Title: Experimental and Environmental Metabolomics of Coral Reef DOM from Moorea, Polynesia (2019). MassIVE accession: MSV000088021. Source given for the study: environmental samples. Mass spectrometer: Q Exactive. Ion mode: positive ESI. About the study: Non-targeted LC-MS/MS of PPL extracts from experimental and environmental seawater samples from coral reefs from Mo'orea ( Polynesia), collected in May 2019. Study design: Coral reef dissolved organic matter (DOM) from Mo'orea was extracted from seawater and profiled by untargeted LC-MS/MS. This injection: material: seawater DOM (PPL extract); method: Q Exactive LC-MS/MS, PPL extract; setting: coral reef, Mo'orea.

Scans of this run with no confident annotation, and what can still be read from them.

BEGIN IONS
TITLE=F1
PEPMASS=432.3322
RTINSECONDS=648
93.0700 100 C7H9+
133.1013 95 C10H13+
151.1119 87 C10H15O+
119.0856 21 C9H11+
167.1068 21 C10H15O2+
111.1170 15 C8H15+
107.0857 13 C8H11+
95.0855 12 C7H11+
195.1380 11 C12H19O2+
171.1381 10 C10H19O2+
81.0701 10 C6H9+
109.1012 10 C8H13+
125.0962 10 C8H13O+
105.0701 10 C8H9+
91.0542 8 C7H7+
199.1694 7 C12H23O2+
121.1011 7 C9H13+
149.0964 7 C10H13O+
123.1169 6 C9H15+
397.2727 6
193.1588 6 C13H21O+
89.0598 5
END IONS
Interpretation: Ion C23H46NO6+, likely [M+NH4]+ of C23H42O6; structure open. Estimated probability 0.83.

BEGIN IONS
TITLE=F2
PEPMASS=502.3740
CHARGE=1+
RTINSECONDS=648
89.0598 100
133.0860 64
121.0649 56 C8H9O+
359.2067 43 C18H31O7+
165.0911 40 C10H13O2+
291.2320 37
485.3477 25 C27H49O7+ loss of NH3
247.2059 24 C17H27O+
85.1013 21 C6H13+
177.1124 16
209.1174 14 C12H17O3+
147.0805 12 C10H11O+
93.0699 10 C7H9+
149.0963 8 C10H13O+
87.0442 7 C4H7O2+
135.0805 5 C9H11O+
271.1539 5 C14H23O5+
163.1118 5 C11H15O+
335.2584 5
END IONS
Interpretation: [M+NH4]+ of C27H48O7; a weak lead is CCCCCCCCCc1ccc(OCCOCCOCCOCCOCCOCCO)cc1 or something close to it. Likely class: Benzene and substituted derivatives. Estimated probability 0.51.
Chance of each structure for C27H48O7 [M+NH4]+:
CCCCCCC(C)(C)c1ccc(OCCOCCOCCOCCOCCOCCO)cc1: 21%
CCCCCCCCCc1ccc(OCCOCCOCCOCCOCCOCCO)cc1: 14%
other: 65%

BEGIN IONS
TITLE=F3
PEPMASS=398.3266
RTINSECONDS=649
121.0649 100 C8H9O+
89.0599 92
93.0700 87 C7H9+
133.1012 67 C10H13+
151.1119 55 C10H15O+
165.0911 50 C10H13O2+
122.0683 43
272.1576 43
95.0856 35 C7H11+
133.0861 33
107.0856 33 C8H11+
85.1013 32 C6H13+
381.2458 29
166.0946 27
227.1281 27 C12H19O4+
187.0114 26
81.0701 26 C6H9+
109.1012 25 C8H13+
271.1543 25
119.0857 21 C9H11+
121.1012 18 C9H13+
135.1170 16 C10H15+
END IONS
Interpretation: Ion C23H44NO4+, likely [M+NH4]+ of C23H40O4; structure open. Estimated probability 0.85.

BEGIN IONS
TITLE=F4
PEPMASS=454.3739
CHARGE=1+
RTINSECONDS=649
89.0598 100 C4H9O2+
85.1013 61 C6H13+
133.0864 32 C6H13O3+
229.2163 15 C14H29O2+
149.0234 13
93.0700 12 C7H9+
437.3473 12 C23H49O7+ loss of NH3
133.1018 12 C10H13+
273.2426 11
177.1124 10 C8H17O4+
151.1118 9 C10H15O+
117.0911 8 C6H13O2+
131.1067 8 C7H15O2+
83.0856 8 C6H11+
141.1638 8 C10H21+
87.0442 8 C4H7O2+
211.1122 7
119.0856 7 C9H11+
99.1168 6 C7H15+
103.0753 5 C5H11O2+
185.1903 5 C12H25O+
95.0855 5 C7H11+
END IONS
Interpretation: [M+NH4]+ of C23H48O7; a weak lead is CCCCCCCCCCCOCCOCCOCCOCCOCCOCCO or something close to it. Estimated probability 0.51.

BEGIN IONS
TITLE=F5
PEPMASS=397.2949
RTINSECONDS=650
121.0648 100 C8H9O+
89.0598 86
156.1021 57
271.1540 56 C14H23O5+
165.0912 56 C10H13O2+
93.0700 39 C7H9+
157.1054 36
133.0860 36
379.3071 27
85.1014 26 C6H13+
95.0856 22 C7H11+
133.1011 21 C10H13+
81.0702 20 C6H9+
379.2633 19
109.1012 17 C8H13+
209.1166 17 C12H17O3+
107.0854 16 C8H11+
119.0855 15 C9H11+
229.1796 15 C13H25O3+
128.0708 12
147.0804 11 C10H11O+
135.1166 11 C10H15+
END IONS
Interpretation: Ion C23H41O5+, likely [M+H]+ of C23H40O5; structure open. Estimated probability 0.84.
Chance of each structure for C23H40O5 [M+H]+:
nonoxynol 4, CCCCCCCCCc1ccc(OCCOCCOCCOCCO)cc1: 22%
other: 78%

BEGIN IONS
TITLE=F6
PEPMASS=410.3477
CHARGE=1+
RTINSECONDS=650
89.0598 100
85.1013 59 C6H13+
133.0861 20
393.3215 18 C21H45O6+ loss of NH3
229.2164 15
93.0699 13 C7H9+
135.1169 11 C10H15+
133.1014 10 C10H13+
177.1123 9
131.1068 9 C7H15O2+
151.1121 8 C10H15O+
193.1587 7 C13H21O+
83.0857 7 C6H11+
87.0442 7 C4H7O2+
175.1478 6 C13H19+
103.0754 6 C5H11O2+
243.2318 6
141.1638 6 C10H21+
99.1169 6 C7H15+
195.1227 5 C8H19O5+
273.2430 5
87.0805 4 C5H11O+
END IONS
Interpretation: [M+NH4]+ of C21H44O6; a weak lead is 2-[2-[2-[2-(2-undecoxyethoxy)ethoxy]ethoxy]ethoxy]ethanol, CCCCCCCCCCCOCCOCCOCCOCCOCCO or something close to it. Likely class: Organooxygen compounds. Estimated probability 0.50.

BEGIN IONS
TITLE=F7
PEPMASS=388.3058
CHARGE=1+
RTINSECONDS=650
93.0700 100 C7H9+
133.1012 98 C10H13+
151.1118 80 C10H15O+
171.1381 58 C10H19O2+
119.0855 19 C9H11+
91.0542 18 C7H7+
107.0856 14 C8H11+
95.0856 14 C7H11+
81.0701 13 C6H9+
371.2612 11
105.0699 9 C8H9+
109.1013 9 C8H13+
125.0961 8 C8H13O+
353.2491 8
137.0962 8 C9H13O+
123.1170 8 C9H15+
121.1012 8 C9H13+
296.3314 8
159.1170 7 C12H15+
167.1069 7 C10H15O2+
135.1169 6 C10H15+
145.1015 6 C11H13+
END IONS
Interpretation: Ion C21H42NO5+, likely [M+NH4]+ of C21H38O5; structure open. Estimated probability 0.84.

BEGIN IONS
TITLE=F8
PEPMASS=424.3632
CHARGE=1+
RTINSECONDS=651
89.0597 100
85.1013 62 C6H13+
151.0965 36 C6H15O4+
133.0859 25
291.2530 17 C16H35O4+
407.3369 14 C22H47O6+ loss of NH3
117.0910 12 C6H13O2+
273.2424 11
229.2163 11 C14H29O2+
141.1637 8 C10H21+
83.0857 8 C6H11+
185.1900 7 C12H25O+
103.0753 7 C5H11O2+
87.0441 6 C4H7O2+
99.1168 6 C7H15+
191.1277 4 C9H19O4+
END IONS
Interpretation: [M+NH4]+ of C22H46O6; probably Laureth-5, CCCCCCCCCCCCOCCOCCOCCOCCOCCO or a near isomer. Estimated probability 0.71.

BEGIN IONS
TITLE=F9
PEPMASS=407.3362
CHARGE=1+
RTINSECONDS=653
85.1013 100 C6H13+
89.0598 96
87.0442 13 C4H7O2+
83.0857 11 C6H11+
141.1638 9 C10H21+
117.0911 9 C6H13O2+
99.1169 8 C7H15+
131.1068 8 C7H15O2+
133.0860 8
87.0806 6 C5H11O+
185.1902 6 C12H25O+
229.2164 6 C14H29O2+
273.2425 5 C16H33O3+
103.0754 5 C5H11O2+
END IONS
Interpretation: [M+H]+ of C22H46O6; a weak lead is Laureth-5, CCCCCCCCCCCCOCCOCCOCCOCCOCCO or something close to it. Estimated probability 0.50.

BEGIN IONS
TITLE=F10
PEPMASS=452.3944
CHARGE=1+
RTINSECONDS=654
89.0598 100
85.1013 65 C6H13+
407.3372 38 C22H47O6+ loss of C2H7N
243.2319 33 C15H31O2+
229.2164 27 C14H29O2+
131.1068 21 C7H15O2+
273.2425 18
287.2581 17
103.0754 16 C5H11O2+
141.1638 13 C10H21+
452.3977 12 C24H54NO6+ precursor
133.0860 11
185.1900 11 C12H25O+
87.0806 11 C5H11O+
83.0856 9 C6H11+
99.1169 9 C7H15+
239.1487 9 C10H23O6+
147.1015 9 C7H15O3+
87.0441 8 C4H7O2+
93.0700 8 C7H9+
133.1011 7 C10H13+
301.2741 6
END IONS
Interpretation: Ion C24H54NO6+, likely [M+NH4]+ of C24H50O6; structure open. Estimated probability 0.76.

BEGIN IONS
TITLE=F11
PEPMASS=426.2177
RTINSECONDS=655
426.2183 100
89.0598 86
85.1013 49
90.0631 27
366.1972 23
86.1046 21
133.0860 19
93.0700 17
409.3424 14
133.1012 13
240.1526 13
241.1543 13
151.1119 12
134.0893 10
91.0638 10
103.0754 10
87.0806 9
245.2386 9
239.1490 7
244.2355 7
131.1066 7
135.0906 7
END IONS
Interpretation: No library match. No confident formula. Losses from the precursor: C2H4O2 to 366.1972. Low-mass fragments fit 151.1119 C10H15O+, 133.1012 C10H13+, 133.0860 C6H13O3+, 131.1066 C7H15O2+, 103.0754 C5H11O2+, 93.0700 C7H9+, 89.0598 C4H9O2+, 87.0806 C5H11O+, 85.1013 C6H13+. Often a marker: 133.0860 (polyethylene glycol unit), 89.0598 (polyethylene glycol unit); isomers are possible.

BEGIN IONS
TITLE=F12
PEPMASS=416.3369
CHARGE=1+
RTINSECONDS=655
187.1482 100 C14H19+
89.0598 37
145.1013 34 C11H13+
161.1326 30 C12H17+
131.0856 28 C10H11+
95.0856 20 C7H11+
93.0700 20 C7H9+
145.1222 18 C8H17O2+
105.0700 16 C8H9+
205.1588 16 C14H21O+
85.0649 14 C5H9O+
107.0856 13 C8H11+
81.0701 12 C6H9+
159.1170 12 C12H15+
119.0856 11 C9H11+
147.1169 10 C11H15+
125.0962 9 C8H13O+
133.1013 7 C10H13+
111.0805 6 C7H11O+
163.1330 6 C8H19O3+
91.0542 5 C7H7+
121.1013 5 C9H13+
END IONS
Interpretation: Tentative composition C23H46NO5+. Estimated probability 0.58.

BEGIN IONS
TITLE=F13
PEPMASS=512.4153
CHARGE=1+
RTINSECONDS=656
89.0598 100 C4H9O2+
133.0860 77 C6H13O3+
85.1013 73 C6H13+
327.2018 21 C14H31O8+
239.1491 16 C10H23O6+
177.1123 15 C8H17O4+
117.0911 7 C6H13O2+
257.2477 7 C16H33O2+
199.2057 7 C13H27O+
99.1169 6 C7H15+
87.0442 5 C4H7O2+
297.1911 5 C13H29O7+
141.1638 5 C10H21+
221.1380 4 C10H21O5+
83.0857 4 C6H11+
END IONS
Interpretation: [M+NH4]+ of C26H54O8; a weak lead is Dodecylheptaglycol, CCCCCCCCCCCCOCCOCCOCCOCCOCCOCCOCCO or something close to it. Likely class: Organooxygen compounds. Estimated probability 0.68.
Chance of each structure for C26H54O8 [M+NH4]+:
Dodecylheptaglycol, CCCCCCCCCCCCOCCOCCOCCOCCOCCOCCOCCO: 68%
other: 32%

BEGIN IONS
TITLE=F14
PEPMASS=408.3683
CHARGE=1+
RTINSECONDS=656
89.0599 100
363.3110 75 C20H43O5+ loss of C2H7N
85.1014 73 C6H13+
243.2322 58
103.0754 35 C5H11O2+
195.1228 32 C8H19O5+
87.0806 21 C5H11O+
229.2165 19
131.1068 17 C7H15O2+
287.2585 15
408.3679 14 C22H50NO5+ precursor
133.0861 11
141.1638 11 C10H21+
301.2743 10
185.1898 9 C12H25O+
83.0857 9 C6H11+
99.1169 9 C7H15+
241.2168 7
147.1018 7 C7H15O3+
145.1225 6 C8H17O2+
93.0701 6 C7H9+
87.0441 6 C4H7O2+
END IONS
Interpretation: Tentative composition C22H50NO5+. Estimated probability 0.62.
Chance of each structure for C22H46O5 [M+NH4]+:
1-[2-[2-[2-(2-ethoxyethoxy)ethoxy]ethoxy]ethoxy]dodecane, CCCCCCCCCCCCOCCOCCOCCOCCOCC: 9%
2-[2-[2-(2-tetradecoxyethoxy)ethoxy]ethoxy]ethanol, CCCCCCCCCCCCCCOCCOCCOCCOCCO: 5%
other: 86%

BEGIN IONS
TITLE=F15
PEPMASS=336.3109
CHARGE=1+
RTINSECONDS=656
85.1013 100 C6H13+
151.0966 52 C6H15O4+
103.0754 40 C5H11O2+
89.0598 38
243.2320 33 C15H31O2+ loss of C3H11NO2
87.0805 23 C5H11O+
319.2846 14 C18H39O4+ loss of NH3
141.1638 9 C10H21+
117.0911 9 C6H13O2+
99.1169 8 C7H15+
185.1901 7
133.0860 7
83.0857 7 C6H11+
301.2738 5 C18H37O3+ loss of H2O + NH3
END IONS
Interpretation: [M+NH4]+ of C18H38O4; a weak lead is Triethylene Glycol Monododecyl Ether, CCCCCCCCCCCCOCCOCCOCCO or something close to it. Estimated probability 0.70.

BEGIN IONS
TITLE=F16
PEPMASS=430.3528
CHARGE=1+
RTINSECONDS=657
201.1638 100 C15H21+
161.1326 69 C12H17+
145.1013 40 C11H13+
159.1170 33 C12H15+
93.0700 22 C7H9+
119.0856 11 C9H11+
219.1746 11 C15H23O+
173.1326 11 C13H17+
105.0700 10 C8H9+
89.0598 9
131.0856 8 C10H11+
133.1013 7 C10H13+
163.1329 7 C8H19O3+
107.0856 7 C8H11+
95.0856 7 C7H11+
149.1327 6 C11H17+
121.1012 5 C9H13+
109.1012 4 C8H13+
107.0704 4 C4H11O3+
END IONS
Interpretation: Ion C24H48NO5+, likely [M+NH4]+ of C24H44O5; structure open. A better scan would help confirm this. Estimated probability 0.91.

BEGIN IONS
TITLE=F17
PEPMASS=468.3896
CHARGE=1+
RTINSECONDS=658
89.0598 100
133.0860 44
85.1013 30 C6H13+
177.1123 14
283.1754 14 C12H27O7+
451.3633 12 C24H51O7+ loss of NH3
257.2477 6 C16H33O2+
195.1228 5 C8H19O5+
END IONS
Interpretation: Ion C24H54NO7+, likely [M+NH4]+ of C24H50O7; structure open. Likely class: Organooxygen compounds. Estimated probability 0.82.
Chance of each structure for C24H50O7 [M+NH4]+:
Hexaethylene glycol monododecyl ether, CCCCCCCCCCCCOCCOCCOCCOCCOCCOCCO: 38%
CCCCCCCCCCC(C)OCCOCCOCCOCCOCCOCCO (in silico): 5%
other: 57%

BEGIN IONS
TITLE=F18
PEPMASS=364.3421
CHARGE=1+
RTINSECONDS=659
85.1013 100 C6H13+
89.0598 66
315.1958 64
243.2322 57
103.0755 39 C5H11O2+
319.2849 35 C18H39O4+ loss of C2H7N
87.0805 21 C5H11O+
86.1046 18
90.0630 14
99.1170 12 C7H15+
141.1640 12 C10H21+
185.1901 11 C12H25O+
83.0857 10 C6H11+
101.0599 8 C5H9O2+
151.0968 7 C6H15O4+
133.0860 7
301.2740 5 C18H37O3+ loss of C2H9NO
147.1173 5 C11H15+
117.0912 5 C6H13O2+
131.1071 4 C7H15O2+
87.0442 4 C4H7O2+
END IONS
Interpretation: Tentative composition C20H46NO4+. Estimated probability 0.82.

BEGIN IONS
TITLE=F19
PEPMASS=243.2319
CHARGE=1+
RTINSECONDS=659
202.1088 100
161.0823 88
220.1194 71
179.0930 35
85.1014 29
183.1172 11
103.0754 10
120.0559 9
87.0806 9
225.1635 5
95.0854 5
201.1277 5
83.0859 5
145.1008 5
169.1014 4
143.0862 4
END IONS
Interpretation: Composition C15H31O2+; not identified further. A better scan would help confirm this. Much of the strong signal is not assigned to this ion.

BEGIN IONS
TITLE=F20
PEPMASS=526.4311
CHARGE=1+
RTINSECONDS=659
89.0598 100
85.1013 48 C6H13+
229.2165 27 C14H29O2+
131.1068 14 C7H15O2+
273.2426 10 C16H33O3+
133.0860 9
177.1123 8
117.0911 7 C6H13O2+
87.0442 6 C4H7O2+
83.0857 6 C6H11+
141.1638 5 C10H21+
185.1902 5 C12H25O+
99.1169 5 C7H15+
END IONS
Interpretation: [M+NH4]+ of C27H56O8; a weak lead is CCCCCCCCCCOCCOCCOCCOCCOCCOCCOCCOC(C)C or something close to it. Likely class: Organooxygen compounds. Estimated probability 0.50.
Chance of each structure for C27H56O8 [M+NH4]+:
CCCCCCCCCCOCCOCCOCCOCCOCCOCCOCCOC(C)C: 13%
other: 87%

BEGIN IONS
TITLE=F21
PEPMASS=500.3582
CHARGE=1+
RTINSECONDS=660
119.0856 100 C9H11+
151.1119 25 C10H15O+
93.0700 11 C7H9+
91.0543 10 C7H7+
89.0599 8
133.1012 7 C10H13+
137.0960 6 C9H13O+
145.1226 6 C8H17O2+
121.0649 6 C8H9O+
101.0598 5 C5H9O2+
125.0963 5 C8H13O+
121.1013 4 C9H13+
END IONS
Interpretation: Tentative composition C27H50NO7+. Estimated probability 0.60.

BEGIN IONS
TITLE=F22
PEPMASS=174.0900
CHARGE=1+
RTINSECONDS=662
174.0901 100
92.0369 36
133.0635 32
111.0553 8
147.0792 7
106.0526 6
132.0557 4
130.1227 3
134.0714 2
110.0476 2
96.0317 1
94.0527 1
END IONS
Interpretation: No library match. No confident formula. Losses from the precursor: HCN to 147.0792. Low-mass fragments fit 134.0714 C7H8N3+, 132.0557 C7H6N3+.
